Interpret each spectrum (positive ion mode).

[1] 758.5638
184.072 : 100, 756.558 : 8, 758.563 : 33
Probably PC 34:2, C42H80NO8P, as [M+H]+. A better scan would help confirm this. Observed at 9.8 min.
Peak formulas, by exact mass: 184.072 C5H15NO4P+

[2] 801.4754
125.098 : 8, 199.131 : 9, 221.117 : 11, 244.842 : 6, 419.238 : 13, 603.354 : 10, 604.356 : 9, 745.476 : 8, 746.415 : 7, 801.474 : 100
Tentatively Trinactin, CCC1CC2CCC(O2)C(C)C(=O)OC(CC)CC2CCC(O2)C(C)C(=O)OC(CC)CC2CCC(O2)C(C)C(=O)OC(C)CC2CCC(O2)C(C)C(=O)O1 (C43H70O12, [M+Na]+). Observed at 9.9 min.

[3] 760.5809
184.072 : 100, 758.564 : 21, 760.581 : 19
Ion C42H83NO8P+, likely [M+H]+ of C42H82NO8P; structure open. Class: Glycerophospholipids. A better scan would help confirm this. Observed at 10.7 min.
Peak formulas, by exact mass: 184.072 C5H15NO4P+; 760.581 C42H83NO8P+ (precursor)

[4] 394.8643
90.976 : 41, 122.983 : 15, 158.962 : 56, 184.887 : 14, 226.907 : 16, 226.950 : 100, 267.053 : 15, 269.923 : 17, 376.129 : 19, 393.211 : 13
Reads as inorganic or metal-containing ion. A better scan would help confirm this. Observed at 14.4 min.

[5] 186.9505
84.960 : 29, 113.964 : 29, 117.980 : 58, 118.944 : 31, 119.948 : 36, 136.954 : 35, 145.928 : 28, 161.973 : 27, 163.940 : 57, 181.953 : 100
Reads as inorganic or metal-containing ion. Observed at 15.0 min.

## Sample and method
Sample origin: Mus musculus
MS platform: Bruker impact HD (Q-TOF)
Preparation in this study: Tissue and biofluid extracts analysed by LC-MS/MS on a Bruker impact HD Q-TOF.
Time: embryonic day 17.5
Title: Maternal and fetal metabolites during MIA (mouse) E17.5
